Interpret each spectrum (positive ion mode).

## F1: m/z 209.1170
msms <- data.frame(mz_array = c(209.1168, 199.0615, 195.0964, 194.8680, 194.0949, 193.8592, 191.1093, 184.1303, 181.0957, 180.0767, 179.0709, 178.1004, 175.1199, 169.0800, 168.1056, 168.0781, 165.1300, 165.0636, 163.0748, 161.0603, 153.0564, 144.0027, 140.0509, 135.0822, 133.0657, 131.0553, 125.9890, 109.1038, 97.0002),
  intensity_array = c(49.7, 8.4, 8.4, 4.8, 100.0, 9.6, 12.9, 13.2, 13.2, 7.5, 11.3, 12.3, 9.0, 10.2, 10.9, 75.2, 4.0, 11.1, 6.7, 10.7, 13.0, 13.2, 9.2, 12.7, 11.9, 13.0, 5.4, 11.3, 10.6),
  assignment = c("C12H17O3+ (precursor)", NA, NA, NA, "C11H14O3+•", NA, NA, NA, NA, NA, "C10H11O3+ (C2H6 lost)", NA, NA, NA, NA, "C9H12O3+•", NA, NA, "C10H11O2+ (C2H6O lost)", "C10H9O2+ (C2H8O lost)", NA, NA, NA, NA, "C9H9O+ (C3H8O2 lost)", NA, NA, NA, NA))
-> Ion C12H17O3+, likely [M+H]+ of C12H16O3; structure open. Eluted at 5.5 min.
Ranked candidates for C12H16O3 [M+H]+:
  0.23 Elemicin, C=CCc1cc(OC)c(OC)c(OC)c1
  0.12 alpha-Asarone, CC=Cc1cc(OC)c(OC)cc1OC
  0.12 Isoelemicin, CC=Cc1cc(OC)c(OC)c(OC)c1
  0.05 1,3,5-trimethoxy-2-prop-2-enylbenzene, C=CCc1c(OC)cc(OC)cc1OC
  0.48 other

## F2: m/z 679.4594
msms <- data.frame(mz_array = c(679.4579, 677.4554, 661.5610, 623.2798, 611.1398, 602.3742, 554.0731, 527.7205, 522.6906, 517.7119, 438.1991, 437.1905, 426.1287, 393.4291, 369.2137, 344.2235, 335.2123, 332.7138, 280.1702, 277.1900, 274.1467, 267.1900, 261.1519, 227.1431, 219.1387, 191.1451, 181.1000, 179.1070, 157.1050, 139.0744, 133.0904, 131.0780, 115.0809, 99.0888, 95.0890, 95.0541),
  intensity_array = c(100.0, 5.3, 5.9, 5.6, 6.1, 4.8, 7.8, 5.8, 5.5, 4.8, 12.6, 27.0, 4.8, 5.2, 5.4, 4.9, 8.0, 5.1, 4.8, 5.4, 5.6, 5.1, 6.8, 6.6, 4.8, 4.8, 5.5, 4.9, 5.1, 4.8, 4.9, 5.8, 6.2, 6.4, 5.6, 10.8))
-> Tentative composition C33H68NaO12+. Another ion of the same compound would help confirm this. Eluted at 5.5 min.

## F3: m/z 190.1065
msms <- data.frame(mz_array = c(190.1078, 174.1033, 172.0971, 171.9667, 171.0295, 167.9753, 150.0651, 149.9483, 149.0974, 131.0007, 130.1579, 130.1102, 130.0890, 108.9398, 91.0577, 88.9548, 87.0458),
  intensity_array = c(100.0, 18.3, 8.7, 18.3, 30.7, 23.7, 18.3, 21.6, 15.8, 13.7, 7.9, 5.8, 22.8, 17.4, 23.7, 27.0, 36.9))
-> Tentative composition C8H16NO4+. A better scan would help confirm this. Much of the strong signal is not assigned to this ion. Eluted at 5.5 min.

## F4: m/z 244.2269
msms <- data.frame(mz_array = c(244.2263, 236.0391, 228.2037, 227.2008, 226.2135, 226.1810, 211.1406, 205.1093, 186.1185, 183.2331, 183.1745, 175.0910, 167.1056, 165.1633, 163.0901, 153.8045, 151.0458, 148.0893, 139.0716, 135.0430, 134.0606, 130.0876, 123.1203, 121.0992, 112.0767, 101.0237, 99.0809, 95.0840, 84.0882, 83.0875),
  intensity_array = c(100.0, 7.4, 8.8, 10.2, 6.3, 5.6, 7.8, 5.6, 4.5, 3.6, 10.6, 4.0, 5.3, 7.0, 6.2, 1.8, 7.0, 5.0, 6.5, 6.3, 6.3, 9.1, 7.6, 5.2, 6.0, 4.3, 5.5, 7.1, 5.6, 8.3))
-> The ion is C14H30NO2+. Eluted at 5.6 min.

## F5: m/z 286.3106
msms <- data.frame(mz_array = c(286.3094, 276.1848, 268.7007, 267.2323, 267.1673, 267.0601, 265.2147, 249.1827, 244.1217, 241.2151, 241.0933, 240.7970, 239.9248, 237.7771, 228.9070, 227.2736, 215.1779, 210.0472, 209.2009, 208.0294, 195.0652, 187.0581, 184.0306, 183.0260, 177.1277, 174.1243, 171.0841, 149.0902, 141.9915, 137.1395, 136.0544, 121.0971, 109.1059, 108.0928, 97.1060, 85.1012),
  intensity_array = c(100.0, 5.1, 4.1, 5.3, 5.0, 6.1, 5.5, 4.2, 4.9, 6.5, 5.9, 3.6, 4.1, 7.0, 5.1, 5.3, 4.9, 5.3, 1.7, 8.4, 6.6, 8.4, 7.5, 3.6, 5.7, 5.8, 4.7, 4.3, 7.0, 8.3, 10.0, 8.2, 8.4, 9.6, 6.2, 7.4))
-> By mass alone: 85.1012 C6H13+. Formula: undetermined. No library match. Eluted at 5.6 min.

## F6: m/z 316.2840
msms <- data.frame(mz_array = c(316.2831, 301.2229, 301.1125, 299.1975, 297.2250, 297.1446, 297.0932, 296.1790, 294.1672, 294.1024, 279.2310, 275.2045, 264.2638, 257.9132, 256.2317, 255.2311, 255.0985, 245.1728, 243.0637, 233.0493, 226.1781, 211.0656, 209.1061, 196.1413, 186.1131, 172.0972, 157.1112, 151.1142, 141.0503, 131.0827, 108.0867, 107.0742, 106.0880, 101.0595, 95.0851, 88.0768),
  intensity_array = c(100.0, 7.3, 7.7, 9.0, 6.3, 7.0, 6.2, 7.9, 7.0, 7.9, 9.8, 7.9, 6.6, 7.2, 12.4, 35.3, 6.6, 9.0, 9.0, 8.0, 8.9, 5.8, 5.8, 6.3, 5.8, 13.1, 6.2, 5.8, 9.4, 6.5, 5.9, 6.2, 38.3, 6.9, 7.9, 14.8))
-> Tentative composition C18H38NO3+. Eluted at 5.6 min.

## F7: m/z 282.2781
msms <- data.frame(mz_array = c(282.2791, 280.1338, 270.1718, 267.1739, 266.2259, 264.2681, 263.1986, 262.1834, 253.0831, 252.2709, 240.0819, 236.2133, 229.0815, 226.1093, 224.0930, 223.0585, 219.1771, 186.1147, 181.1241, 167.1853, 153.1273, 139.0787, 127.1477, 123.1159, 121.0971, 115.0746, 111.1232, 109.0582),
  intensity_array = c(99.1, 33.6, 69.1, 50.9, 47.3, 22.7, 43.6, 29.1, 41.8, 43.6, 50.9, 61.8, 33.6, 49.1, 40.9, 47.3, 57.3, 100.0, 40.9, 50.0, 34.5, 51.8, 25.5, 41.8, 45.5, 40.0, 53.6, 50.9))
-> Tentative composition C18H36NO+. A better scan would help confirm this. Much of the strong signal is not assigned to this ion. Eluted at 5.6 min.

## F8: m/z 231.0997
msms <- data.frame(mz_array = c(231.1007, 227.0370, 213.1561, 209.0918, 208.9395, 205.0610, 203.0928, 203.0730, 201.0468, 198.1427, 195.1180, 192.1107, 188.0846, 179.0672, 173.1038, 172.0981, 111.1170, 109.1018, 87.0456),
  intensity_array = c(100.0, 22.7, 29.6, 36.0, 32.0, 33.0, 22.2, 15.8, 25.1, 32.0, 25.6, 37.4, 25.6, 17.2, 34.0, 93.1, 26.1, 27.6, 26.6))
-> By mass alone: 111.1170 C8H15+, 109.1018 C8H13+. Formula: undetermined. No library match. Eluted at 5.6 min.

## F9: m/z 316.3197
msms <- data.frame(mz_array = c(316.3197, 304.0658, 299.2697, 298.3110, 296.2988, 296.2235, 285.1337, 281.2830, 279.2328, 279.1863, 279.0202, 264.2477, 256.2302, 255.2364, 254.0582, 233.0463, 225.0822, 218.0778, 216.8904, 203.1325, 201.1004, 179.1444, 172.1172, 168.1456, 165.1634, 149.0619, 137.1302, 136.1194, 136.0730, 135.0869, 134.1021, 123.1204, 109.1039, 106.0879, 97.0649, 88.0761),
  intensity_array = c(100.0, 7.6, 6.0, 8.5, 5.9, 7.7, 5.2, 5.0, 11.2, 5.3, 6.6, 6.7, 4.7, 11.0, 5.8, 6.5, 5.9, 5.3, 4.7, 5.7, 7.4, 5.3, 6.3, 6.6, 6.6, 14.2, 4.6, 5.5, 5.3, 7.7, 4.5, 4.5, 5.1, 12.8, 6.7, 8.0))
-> Tentative composition C19H42NO2+. A better scan would help confirm this. Eluted at 5.6 min.

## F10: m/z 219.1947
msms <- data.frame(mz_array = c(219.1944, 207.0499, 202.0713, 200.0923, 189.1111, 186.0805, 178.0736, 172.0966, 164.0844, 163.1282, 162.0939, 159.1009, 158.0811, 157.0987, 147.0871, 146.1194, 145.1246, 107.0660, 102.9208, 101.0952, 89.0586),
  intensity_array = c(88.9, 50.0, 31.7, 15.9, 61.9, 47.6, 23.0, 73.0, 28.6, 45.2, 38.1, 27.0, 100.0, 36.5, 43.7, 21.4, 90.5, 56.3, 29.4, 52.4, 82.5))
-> Tentative composition C12H27O3+. A better scan would help confirm this. Much of the strong signal is not assigned to this ion. Eluted at 5.6 min.

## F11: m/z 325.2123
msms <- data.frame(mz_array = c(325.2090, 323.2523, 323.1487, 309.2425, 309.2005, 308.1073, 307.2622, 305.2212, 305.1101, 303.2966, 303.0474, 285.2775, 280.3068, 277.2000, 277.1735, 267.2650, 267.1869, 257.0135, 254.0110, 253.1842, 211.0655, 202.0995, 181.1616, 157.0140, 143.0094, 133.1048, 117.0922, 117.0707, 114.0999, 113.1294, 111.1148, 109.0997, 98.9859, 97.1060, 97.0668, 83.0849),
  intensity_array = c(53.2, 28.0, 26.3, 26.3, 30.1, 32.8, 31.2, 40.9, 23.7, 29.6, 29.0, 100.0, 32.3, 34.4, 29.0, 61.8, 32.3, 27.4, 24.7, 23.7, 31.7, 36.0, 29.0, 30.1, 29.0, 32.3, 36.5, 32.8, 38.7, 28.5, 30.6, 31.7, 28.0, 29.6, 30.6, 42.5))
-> By mass alone: 117.0707 C9H9+, 83.0849 C6H11+. Formula: undetermined. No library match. Eluted at 5.6 min.

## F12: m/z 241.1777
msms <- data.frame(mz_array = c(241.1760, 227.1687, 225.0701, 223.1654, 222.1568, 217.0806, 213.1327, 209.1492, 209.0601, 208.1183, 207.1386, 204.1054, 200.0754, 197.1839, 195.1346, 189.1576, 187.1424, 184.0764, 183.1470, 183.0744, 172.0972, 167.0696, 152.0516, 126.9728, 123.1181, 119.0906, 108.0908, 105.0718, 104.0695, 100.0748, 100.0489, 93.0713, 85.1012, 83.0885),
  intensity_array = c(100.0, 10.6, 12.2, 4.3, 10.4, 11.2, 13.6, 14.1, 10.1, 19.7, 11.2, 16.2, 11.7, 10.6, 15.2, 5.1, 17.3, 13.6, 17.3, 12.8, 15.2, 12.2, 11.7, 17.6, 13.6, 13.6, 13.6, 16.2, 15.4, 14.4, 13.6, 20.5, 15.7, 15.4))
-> Neutral losses: C2H6O to 195.1346. By mass alone: 85.1012 C6H13+. Formula: undetermined. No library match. Eluted at 5.7 min.

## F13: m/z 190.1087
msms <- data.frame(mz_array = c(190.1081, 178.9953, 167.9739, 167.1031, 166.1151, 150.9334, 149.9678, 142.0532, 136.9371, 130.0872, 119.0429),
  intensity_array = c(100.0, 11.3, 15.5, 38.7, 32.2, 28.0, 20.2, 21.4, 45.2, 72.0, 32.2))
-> Tentative composition C8H16NO4+. A better scan would help confirm this. Much of the strong signal is not assigned to this ion. Eluted at 5.7 min.

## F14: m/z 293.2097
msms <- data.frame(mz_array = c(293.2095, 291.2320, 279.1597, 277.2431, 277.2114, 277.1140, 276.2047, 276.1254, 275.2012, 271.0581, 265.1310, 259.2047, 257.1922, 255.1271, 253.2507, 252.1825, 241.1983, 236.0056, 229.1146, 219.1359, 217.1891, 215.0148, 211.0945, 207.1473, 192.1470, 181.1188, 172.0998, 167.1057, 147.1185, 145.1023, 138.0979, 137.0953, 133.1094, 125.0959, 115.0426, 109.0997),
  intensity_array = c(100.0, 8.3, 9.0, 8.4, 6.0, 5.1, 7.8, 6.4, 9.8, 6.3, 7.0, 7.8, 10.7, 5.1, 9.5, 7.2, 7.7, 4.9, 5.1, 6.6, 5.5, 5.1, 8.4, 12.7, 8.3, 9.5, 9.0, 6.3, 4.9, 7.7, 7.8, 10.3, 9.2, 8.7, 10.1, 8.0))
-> Tentative composition C18H29O3+. A better scan would help confirm this. Eluted at 5.7 min.

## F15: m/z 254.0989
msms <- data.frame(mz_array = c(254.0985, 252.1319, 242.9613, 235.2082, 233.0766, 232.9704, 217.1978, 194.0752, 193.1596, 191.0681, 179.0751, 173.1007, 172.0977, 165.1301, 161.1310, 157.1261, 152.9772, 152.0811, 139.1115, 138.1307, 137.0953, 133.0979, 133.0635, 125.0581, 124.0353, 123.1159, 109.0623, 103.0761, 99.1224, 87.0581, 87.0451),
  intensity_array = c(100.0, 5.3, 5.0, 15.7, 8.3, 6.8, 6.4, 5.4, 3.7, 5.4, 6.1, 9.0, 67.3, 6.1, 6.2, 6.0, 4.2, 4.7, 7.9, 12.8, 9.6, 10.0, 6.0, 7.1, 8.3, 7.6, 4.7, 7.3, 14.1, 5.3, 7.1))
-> By mass alone: 172.0977 C8H14NO3+, 152.0811 C7H10N3O+, 103.0761 C5H11O2+. Formula: undetermined. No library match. Eluted at 5.7 min.

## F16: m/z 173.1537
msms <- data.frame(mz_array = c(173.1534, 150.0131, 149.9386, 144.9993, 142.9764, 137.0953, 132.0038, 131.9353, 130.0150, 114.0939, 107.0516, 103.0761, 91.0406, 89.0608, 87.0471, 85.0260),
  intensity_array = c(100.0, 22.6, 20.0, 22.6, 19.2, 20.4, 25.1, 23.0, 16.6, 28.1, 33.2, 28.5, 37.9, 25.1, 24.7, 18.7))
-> Ion C10H21O2+, likely [M+H]+ of C10H20O2; structure open. Much of the strong signal is not assigned to this ion. Eluted at 5.7 min.

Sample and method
Source: Homo sapiens
Mass spectrometer: maXis
Preparation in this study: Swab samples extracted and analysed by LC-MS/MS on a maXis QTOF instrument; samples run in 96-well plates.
Sample metadata: material: skin of right hand
Title: Amazon skin and environmental samples
